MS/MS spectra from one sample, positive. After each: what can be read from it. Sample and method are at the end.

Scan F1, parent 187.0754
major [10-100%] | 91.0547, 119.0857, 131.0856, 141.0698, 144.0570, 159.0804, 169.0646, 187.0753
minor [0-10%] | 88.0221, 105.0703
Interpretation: Fragments with one fitting formula: 131.0856 C10H11+, 105.0703 C8H9+, 91.0547 C7H7+. Commonly read as 91.0547 (benzyl or tropylium), though other structures fit. Observed at 146 s.

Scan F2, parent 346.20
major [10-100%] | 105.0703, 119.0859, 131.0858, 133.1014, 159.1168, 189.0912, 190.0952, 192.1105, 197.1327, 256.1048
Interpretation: Fragments with one fitting formula: 133.1014 C10H13+, 131.0858 C10H11+, 119.0859 C9H11+, 105.0703 C8H9+. Observed at 150 s.

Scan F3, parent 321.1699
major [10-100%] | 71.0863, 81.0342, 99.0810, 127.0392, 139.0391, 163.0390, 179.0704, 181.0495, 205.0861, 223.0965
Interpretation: Fragments with one fitting formula: 139.0391 C7H7O3+, 127.0392 C6H7O3+, 99.0810 C6H11O+, 81.0342 C5H5O+, 71.0863 C5H11+. Observed at 149 s.

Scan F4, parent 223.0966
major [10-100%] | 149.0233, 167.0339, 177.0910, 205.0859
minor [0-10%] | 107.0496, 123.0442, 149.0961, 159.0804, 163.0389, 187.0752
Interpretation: Unassigned. Observed at 137 s.

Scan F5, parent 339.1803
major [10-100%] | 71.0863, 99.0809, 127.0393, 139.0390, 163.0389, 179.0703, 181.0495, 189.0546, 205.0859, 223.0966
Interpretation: Fragments with one fitting formula: 127.0393 C6H7O3+, 99.0809 C6H11O+, 71.0863 C5H11+. Observed at 147 s.

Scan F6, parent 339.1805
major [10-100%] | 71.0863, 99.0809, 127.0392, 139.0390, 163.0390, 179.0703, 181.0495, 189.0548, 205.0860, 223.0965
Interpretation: Fragments with one fitting formula: 139.0390 C7H7O3+, 127.0392 C6H7O3+, 99.0809 C6H11O+, 71.0863 C5H11+. Observed at 151 s.

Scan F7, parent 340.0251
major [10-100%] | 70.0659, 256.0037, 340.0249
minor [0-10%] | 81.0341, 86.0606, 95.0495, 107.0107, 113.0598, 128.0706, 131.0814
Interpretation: Fragments with one fitting formula: 128.0706 C6H10NO2+, 113.0598 C6H9O2+, 86.0606 C4H8NO+, 70.0659 C4H8N+. Observed at 133 s.

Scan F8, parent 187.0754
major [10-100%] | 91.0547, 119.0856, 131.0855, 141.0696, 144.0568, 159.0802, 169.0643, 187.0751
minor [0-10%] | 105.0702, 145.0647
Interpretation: Fragments with one fitting formula: 131.0855 C10H11+, 105.0702 C8H9+, 91.0547 C7H7+. Commonly read as 91.0547 (benzyl or tropylium), though other structures fit. Observed at 143 s.

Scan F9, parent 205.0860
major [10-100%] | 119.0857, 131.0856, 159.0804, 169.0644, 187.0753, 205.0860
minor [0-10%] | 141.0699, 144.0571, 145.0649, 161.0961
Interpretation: Fragments with one fitting formula: 145.0649 C10H9O+, 141.0699 C11H9+, 131.0856 C10H11+, 119.0857 C9H11+. Observed at 146 s.

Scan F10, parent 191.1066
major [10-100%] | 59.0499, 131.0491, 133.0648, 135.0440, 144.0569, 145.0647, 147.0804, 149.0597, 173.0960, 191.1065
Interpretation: Fragments with one fitting formula: 133.0648 C9H9O+. Observed at 141 s.

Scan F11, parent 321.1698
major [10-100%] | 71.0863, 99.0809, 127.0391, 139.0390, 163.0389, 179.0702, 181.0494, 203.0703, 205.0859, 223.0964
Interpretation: Fragments with one fitting formula: 127.0391 C6H7O3+, 99.0809 C6H11O+, 71.0863 C5H11+. Observed at 146 s.

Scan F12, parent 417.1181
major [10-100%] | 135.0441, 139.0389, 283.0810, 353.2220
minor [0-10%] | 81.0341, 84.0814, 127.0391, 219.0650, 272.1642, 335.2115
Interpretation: Fragments with one fitting formula: 84.0814 C5H10N+, 81.0341 C5H5O+. Observed at 140 s.

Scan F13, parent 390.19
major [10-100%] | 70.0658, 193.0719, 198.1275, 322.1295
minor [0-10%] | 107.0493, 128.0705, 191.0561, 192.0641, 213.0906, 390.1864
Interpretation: Fragments with one fitting formula: 70.0658 C4H8N+. Commonly read as 70.0658 (proline immonium), though other structures fit. Observed at 140 s.

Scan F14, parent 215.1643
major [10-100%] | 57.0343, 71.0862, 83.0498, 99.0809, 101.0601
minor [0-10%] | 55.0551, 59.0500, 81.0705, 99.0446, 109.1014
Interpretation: Fragments with one fitting formula: 101.0601 C5H9O2+, 99.0809 C6H11O+, 83.0498 C5H7O+, 81.0705 C6H9+, 71.0862 C5H11+. Observed at 136 s.

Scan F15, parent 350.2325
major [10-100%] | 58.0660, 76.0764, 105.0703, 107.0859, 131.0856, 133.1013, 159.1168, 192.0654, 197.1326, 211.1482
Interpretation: Fragments with one fitting formula: 133.1013 C10H13+, 131.0856 C10H11+, 107.0859 C8H11+, 105.0703 C8H9+, 76.0764 C3H10NO+. Observed at 147 s.

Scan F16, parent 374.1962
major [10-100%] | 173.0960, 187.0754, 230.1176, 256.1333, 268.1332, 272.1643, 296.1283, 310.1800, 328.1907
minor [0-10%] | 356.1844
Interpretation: No annotation. Observed at 149 s.

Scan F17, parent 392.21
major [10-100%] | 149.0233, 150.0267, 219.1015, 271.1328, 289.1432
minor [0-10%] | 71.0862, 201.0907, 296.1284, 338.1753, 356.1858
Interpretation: No annotation. Observed at 144 s.

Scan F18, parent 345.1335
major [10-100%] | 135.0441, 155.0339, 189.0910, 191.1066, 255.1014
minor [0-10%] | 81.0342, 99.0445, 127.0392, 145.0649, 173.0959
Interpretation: Fragments with one fitting formula: 145.0649 C10H9O+, 127.0392 C6H7O3+, 99.0445 C5H7O2+, 81.0342 C5H5O+. Observed at 144 s.

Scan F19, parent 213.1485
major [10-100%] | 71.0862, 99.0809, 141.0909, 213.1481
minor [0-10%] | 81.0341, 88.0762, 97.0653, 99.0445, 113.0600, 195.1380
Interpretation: Fragments with one fitting formula: 113.0600 C6H9O2+, 99.0809 C6H11O+, 99.0445 C5H7O2+, 81.0341 C5H5O+, 71.0862 C5H11+. Observed at 140 s.

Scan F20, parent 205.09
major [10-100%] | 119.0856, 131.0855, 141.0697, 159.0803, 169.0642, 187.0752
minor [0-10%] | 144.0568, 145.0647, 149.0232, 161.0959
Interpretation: Likely calcium adduct ion: CaC11H17O+. Estimated probability 0.62. Observed at 142 s.

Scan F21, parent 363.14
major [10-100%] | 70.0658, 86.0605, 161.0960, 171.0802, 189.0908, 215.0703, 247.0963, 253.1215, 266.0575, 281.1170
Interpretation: Fragments with one fitting formula: 86.0605 C4H8NO+, 70.0658 C4H8N+. Observed at 135 s.

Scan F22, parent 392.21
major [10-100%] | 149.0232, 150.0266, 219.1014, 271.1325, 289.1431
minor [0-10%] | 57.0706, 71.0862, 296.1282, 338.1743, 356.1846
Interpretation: No confident match or formula. Observed at 140 s.

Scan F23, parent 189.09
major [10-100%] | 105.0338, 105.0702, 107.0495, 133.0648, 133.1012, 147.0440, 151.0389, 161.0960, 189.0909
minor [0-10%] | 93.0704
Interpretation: Fragments with one fitting formula: 133.1012 C10H13+, 133.0648 C9H9O+, 107.0495 C7H7O+, 105.0702 C8H9+, 93.0704 C7H9+. Observed at 137 s.

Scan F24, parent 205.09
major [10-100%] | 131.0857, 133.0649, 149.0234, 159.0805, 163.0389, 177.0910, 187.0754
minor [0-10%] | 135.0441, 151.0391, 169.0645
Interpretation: Likely calcium adduct ion: CaC11H17O+. Estimated probability 0.62. Observed at 137 s.

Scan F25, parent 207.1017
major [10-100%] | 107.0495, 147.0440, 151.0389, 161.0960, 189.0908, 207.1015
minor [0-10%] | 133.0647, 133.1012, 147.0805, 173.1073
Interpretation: Fragments with one fitting formula: 107.0495 C7H7O+. Observed at 140 s.

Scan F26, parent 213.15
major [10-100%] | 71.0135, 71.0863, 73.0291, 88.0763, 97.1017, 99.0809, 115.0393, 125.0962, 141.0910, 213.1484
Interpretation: Fragments with one fitting formula: 125.0962 C8H13O+, 115.0393 C5H7O3+, 99.0809 C6H11O+, 97.1017 C7H13+, 73.0291 C3H5O2+, 71.0863 C5H11+, 71.0135 C3H3O2+. Observed at 145 s.

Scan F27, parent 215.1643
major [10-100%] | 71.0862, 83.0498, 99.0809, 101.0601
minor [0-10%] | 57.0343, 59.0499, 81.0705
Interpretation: Fragments with one fitting formula: 101.0601 C5H9O2+, 99.0809 C6H11O+, 83.0498 C5H7O+, 71.0862 C5H11+. Observed at 132 s.

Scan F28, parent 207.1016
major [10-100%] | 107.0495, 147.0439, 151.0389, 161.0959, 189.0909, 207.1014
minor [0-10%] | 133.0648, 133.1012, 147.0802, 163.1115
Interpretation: Fragments with one fitting formula: 133.0648 C9H9O+, 107.0495 C7H7O+. Observed at 136 s.

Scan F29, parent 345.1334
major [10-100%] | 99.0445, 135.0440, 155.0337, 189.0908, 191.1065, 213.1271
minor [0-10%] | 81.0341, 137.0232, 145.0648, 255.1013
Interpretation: Fragments with one fitting formula: 99.0445 C5H7O2+, 81.0341 C5H5O+. Observed at 141 s.

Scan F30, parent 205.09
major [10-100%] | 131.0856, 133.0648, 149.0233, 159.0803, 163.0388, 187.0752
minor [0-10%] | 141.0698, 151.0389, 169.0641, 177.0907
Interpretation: Likely calcium adduct ion: CaC11H17O+. Estimated probability 0.62. Observed at 134 s.

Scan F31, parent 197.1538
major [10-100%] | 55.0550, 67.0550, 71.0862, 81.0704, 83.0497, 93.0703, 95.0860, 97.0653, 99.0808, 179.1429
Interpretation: The ion at 99.0808 would be the monomer if this is a proton-bound dimer. Fragments with one fitting formula: 99.0808 C6H11O+, 97.0653 C6H9O+, 95.0860 C7H11+, 93.0703 C7H9+, 83.0497 C5H7O+, 81.0704 C6H9+, 71.0862 C5H11+, 67.0550 C5H7+. Observed at 143 s.

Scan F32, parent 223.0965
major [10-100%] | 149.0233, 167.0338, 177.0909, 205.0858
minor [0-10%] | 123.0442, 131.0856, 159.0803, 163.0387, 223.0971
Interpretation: Not annotated. Observed at 142 s.

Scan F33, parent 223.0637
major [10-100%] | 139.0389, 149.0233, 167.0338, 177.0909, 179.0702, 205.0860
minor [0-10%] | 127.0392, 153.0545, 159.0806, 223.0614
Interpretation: Fragments with one fitting formula: 159.0806 C11H11O+. Observed at 146 s.

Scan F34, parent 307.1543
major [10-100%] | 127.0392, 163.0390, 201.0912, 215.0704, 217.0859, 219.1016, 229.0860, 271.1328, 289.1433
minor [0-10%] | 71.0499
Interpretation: Fragments with one fitting formula: 127.0392 C6H7O3+, 71.0499 C4H7O+. Observed at 151 s.

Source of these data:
Species: Penicillium sp.
Acquired on: Q-Exactive Plus
Preparation in this study: Q-Exactive Plus, data-dependent MS2, positive mode.
Method: Q-Exactive Plus, ddMS2, positive mode
Medium: potato dextrose broth, SPE-depleted
Data set: Penicillium sp SPE DepletedMedia
MassIVE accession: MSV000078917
